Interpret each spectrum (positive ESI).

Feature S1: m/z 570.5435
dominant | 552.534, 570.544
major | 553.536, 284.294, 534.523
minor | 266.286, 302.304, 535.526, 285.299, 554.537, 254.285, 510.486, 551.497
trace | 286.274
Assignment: Tentatively the lipid Cer 35:0;O3 (C35H71NO4, [M+H]+). Eluted at 553 s.
Fragment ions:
570.544 C35H72NO4+ precursor
552.534 C35H70NO3+ (H2O lost)
534.523 C35H68NO2+ (2 H2O lost)
510.486 C32H64NO3+ (C3H8O lost)
302.304 C18H40NO2+
284.294 C18H38NO+
254.285 C17H36N+

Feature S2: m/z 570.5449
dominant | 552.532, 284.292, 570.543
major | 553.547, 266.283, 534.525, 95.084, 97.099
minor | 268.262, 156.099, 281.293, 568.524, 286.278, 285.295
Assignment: Tentatively the lipid Cer 35:0;O3 (C35H71NO4, [M+H]+). Eluted at 555 s.
Fragment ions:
570.543 C35H72NO4+ precursor
552.532 C35H70NO3+ (H2O lost)
534.525 C35H68NO2+ (2 H2O lost)
284.292 C18H38NO+
268.262 C17H34NO+
266.283 C18H36N+

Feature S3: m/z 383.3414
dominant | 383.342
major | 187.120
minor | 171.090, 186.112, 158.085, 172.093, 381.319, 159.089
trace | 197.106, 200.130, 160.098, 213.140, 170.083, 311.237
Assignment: Ion formula probably C26H43N2+. A better scan would help confirm this. Eluted at 557 s.

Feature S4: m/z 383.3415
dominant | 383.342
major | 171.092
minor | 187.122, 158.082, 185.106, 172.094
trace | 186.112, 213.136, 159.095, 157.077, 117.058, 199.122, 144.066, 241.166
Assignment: Ion formula probably C26H43N2+. Eluted at 558 s.
Possible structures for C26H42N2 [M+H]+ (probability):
7-hexadecyl-5,6-dimethylquinoxaline, CCCCCCCCCCCCCCCCc1cc2nccnc2c(C)c1C: 0.15
1-N,8-N-dioctylnaphthalene-1,8-diamine, CCCCCCCCNc1cccc2cccc(NCCCCCCCC)c12: 0.04
not listed: 0.81
Fragment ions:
383.342 C26H43N2+ precursor
199.122 C13H15N2+
187.122 C12H15N2+
185.106 C12H13N2+
171.092 C11H11N2+
117.058 C8H7N+•

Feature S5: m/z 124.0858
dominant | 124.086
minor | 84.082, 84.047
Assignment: Ion C6H10N3+, likely [M+H]+ of C6H9N3; structure open. A better scan would help confirm this. Eluted at 559 s.
Fragment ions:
124.086 C6H10N3+ precursor
84.082 C5H10N+ (CN2 lost)

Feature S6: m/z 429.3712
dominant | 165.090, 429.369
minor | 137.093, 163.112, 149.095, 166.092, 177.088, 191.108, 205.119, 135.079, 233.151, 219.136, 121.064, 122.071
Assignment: Ion C29H49O2+, likely [M+H]+ of C29H48O2; structure open. Eluted at 559 s.
Possible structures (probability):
Cc1c(C)c2c(c(C)c1O)CCC(C)(C=CCC(C)CCCC(C)CCCC(C)C)O2 as [M+H]+: 0.21
Cc1c(C)c2c(c(C)c1O)CCC(C)(CCCC(C)CCCC(C)CCCC(C)(C)O)O2 as [M+H-H2O]+: 0.08
Tocopherylquinone, CC1=C(C)C(=O)C(CCC(C)(O)CCCC(C)CCCC(C)CCCC(C)C)=C(C)C1=O as [M+H-H2O]+: 0.05
Cc1c(C)c2c(c(C)c1O)CCC(C)(CCCC(C)CCCC(C)CCC1CC1C)O2 as [M+H]+: 0.03
not listed: 0.63
Fragment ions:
429.369 C29H49O2+ precursor
219.136 C14H19O2+
165.090 C10H13O2+
163.112 C11H15O+
149.095 C10H13O+
135.079 C9H11O+
121.064 C8H9O+

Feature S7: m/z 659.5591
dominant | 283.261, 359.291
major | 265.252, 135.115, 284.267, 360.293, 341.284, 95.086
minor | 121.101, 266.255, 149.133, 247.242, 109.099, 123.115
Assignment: Ion formula probably C42H75O5+. A better scan would help confirm this. Eluted at 562 s.

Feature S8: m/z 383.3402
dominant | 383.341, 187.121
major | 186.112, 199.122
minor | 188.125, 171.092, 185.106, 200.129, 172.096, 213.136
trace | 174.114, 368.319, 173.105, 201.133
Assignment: Ion formula probably C26H43N2+. A better scan would help confirm this. Eluted at 562 s.

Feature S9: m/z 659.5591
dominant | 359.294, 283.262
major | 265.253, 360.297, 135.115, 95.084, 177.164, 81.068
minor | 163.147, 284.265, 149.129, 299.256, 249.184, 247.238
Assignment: Ion C42H75O5+, likely [M+H]+ of C42H74O5; structure open. Eluted at 563 s.
Fragment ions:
359.294 C24H39O2+
299.256 C18H35O3+
283.262 C18H35O2+
265.253 C18H33O+
249.184 C16H25O2+
177.164 C13H21+
163.147 C12H19+

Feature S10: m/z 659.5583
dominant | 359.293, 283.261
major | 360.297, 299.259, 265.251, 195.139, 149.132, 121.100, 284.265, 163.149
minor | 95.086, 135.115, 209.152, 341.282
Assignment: Ion C42H75O5+, likely [M+H]+ of C42H74O5; structure open. Class: Steroids and steroid derivatives. Eluted at 563 s.
Fragment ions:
359.293 C24H39O2+
341.282 C24H37O+
299.259 C18H35O3+
283.261 C18H35O2+
265.251 C18H33O+
209.152 C13H21O2+
195.139 C12H19O2+
149.132 C11H17+
121.100 C9H13+
95.086 C7H11+

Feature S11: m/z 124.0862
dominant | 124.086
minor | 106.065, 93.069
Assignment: Ion formula probably C6H10N3+. A better scan would help confirm this. Eluted at 564 s.

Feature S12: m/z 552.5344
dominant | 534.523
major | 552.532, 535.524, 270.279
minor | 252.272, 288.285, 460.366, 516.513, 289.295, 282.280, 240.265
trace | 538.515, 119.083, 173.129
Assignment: Mass differences fit H2O to 534.523. Tentative formulas, best first: C35H70NO3+ (48% of fragment height). Top candidate: [M+H]+ of C35H69NO3. If C35H70NO3+: assigned ions: 534.523 C35H68NO2+, 516.513 C35H66NO+, 282.280 C18H36NO+, 270.279 C17H36NO+. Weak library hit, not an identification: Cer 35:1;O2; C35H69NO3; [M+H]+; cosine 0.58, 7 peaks. Eluted at 567 s.

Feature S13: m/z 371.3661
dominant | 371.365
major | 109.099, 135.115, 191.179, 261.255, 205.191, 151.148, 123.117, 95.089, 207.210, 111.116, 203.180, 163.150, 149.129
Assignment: Ion formula probably C27H47+. Eluted at 568 s.

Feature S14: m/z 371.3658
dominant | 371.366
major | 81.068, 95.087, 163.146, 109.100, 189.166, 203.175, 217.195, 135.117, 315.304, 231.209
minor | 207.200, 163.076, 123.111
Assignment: Ion formula probably C27H47+. Eluted at 569 s.

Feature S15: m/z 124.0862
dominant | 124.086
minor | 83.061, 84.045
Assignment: Composition C6H10N3+; not identified further. A better scan would help confirm this. Eluted at 572 s.
Fragment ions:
124.086 C6H10N3+ precursor
83.061 C4H7N2+ (C2H3N lost)

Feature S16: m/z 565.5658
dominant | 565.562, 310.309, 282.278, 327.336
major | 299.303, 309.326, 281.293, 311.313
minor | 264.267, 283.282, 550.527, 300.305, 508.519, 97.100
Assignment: [M+H]+ of C36H72N2O2; probably N-[2-(hexadecanoylamino)ethyl]octadecanamide, CCCCCCCCCCCCCCCCCC(=O)NCCNC(=O)CCCCCCCCCCCCCCC or a near isomer. Eluted at 574 s.
Possible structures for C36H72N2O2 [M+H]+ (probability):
N-[2-(hexadecanoylamino)ethyl]octadecanamide, CCCCCCCCCCCCCCCCCC(=O)NCCNC(=O)CCCCCCCCCCCCCCC: 0.71
not listed: 0.29
Fragment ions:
565.562 C36H73N2O2+ precursor
327.336 C20H43N2O+
310.309 C20H40NO+
309.326 C20H41N2+
282.278 C18H36NO+
281.293 C18H37N2+
264.267 C18H34N+
97.100 C7H13+

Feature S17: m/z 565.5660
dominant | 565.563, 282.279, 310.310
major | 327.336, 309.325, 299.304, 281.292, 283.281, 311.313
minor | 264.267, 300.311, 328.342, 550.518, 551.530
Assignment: [M+H]+ of C36H72N2O2; probably N-[2-(hexadecanoylamino)ethyl]octadecanamide, CCCCCCCCCCCCCCCCCC(=O)NCCNC(=O)CCCCCCCCCCCCCCC or a near isomer. Eluted at 574 s.
Possible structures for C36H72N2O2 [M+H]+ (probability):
N-[2-(hexadecanoylamino)ethyl]octadecanamide, CCCCCCCCCCCCCCCCCC(=O)NCCNC(=O)CCCCCCCCCCCCCCC: 0.71
not listed: 0.29
Fragment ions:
565.563 C36H73N2O2+ precursor
327.336 C20H43N2O+
310.310 C20H40NO+
309.325 C20H41N2+
299.304 C18H39N2O+
282.279 C18H36NO+
264.267 C18H34N+

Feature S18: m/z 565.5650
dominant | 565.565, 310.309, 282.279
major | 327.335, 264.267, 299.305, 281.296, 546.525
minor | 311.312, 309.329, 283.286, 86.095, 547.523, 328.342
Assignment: [M+H]+ of C36H72N2O2; a weak lead is N-[2-(hexadecanoylamino)ethyl]octadecanamide, CCCCCCCCCCCCCCCCCC(=O)NCCNC(=O)CCCCCCCCCCCCCCC or something close to it. Eluted at 576 s.
Possible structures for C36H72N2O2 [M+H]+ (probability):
N-[2-(hexadecanoylamino)ethyl]octadecanamide, CCCCCCCCCCCCCCCCCC(=O)NCCNC(=O)CCCCCCCCCCCCCCC: 0.70
not listed: 0.30
Fragment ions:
565.565 C36H73N2O2+ precursor
327.335 C20H43N2O+
310.309 C20H40NO+
299.305 C18H39N2O+
282.279 C18H36NO+
281.296 C18H37N2+
264.267 C18H34N+
86.095 C5H12N+

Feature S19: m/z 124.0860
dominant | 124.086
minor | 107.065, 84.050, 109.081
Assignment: Ion formula probably C6H10N3+. A better scan would help confirm this. Eluted at 578 s.

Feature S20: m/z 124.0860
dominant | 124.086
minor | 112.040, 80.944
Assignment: Ion formula probably C6H10N3+. A better scan would help confirm this. Eluted at 584 s.

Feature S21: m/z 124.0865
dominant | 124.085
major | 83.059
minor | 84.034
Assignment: Composition C6H10N3+; not identified further. A better scan would help confirm this. Eluted at 585 s.

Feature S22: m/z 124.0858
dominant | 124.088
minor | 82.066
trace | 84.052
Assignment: Ion C6H10N3+, likely [M+H]+ of C6H9N3; structure open. A better scan would help confirm this. Eluted at 586 s.
Possible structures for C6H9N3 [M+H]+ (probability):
4-imino-3-azabicyclo[3.2.0]hept-2-en-2-amine, N=C1N=C(N)C2CCC12: 0.09
2-amino-4,6-dimethylpyrimidine, Cc1cc(C)nc(N)n1: 0.06
not listed: 0.85
Fragment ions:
124.088 C6H10N3+ precursor
82.066 C5H8N+ (CH2N2 lost)

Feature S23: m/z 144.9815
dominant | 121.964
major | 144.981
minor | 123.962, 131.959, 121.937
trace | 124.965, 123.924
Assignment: Reads as inorganic or metal-containing ion. Eluted at 600 s.

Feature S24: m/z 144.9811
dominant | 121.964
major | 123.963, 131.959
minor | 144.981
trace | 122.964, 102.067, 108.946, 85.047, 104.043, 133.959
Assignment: Reads as inorganic or metal-containing ion. Eluted at 601 s.

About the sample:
Organism: Homo sapiens
Mass spectrometer: maXis
Study design: Fecal samples from a twin cohort were analysed by untargeted LC-MS to find non-invasive biomarkers of disease severity in non-alcoholic fatty liver disease. Healthy participants are compared with people with liver cirrhosis.
Extract: methanol-water (1:1)
Clinical group: healthy
Material: feces
Method: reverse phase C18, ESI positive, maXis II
Dataset: twin study
Repository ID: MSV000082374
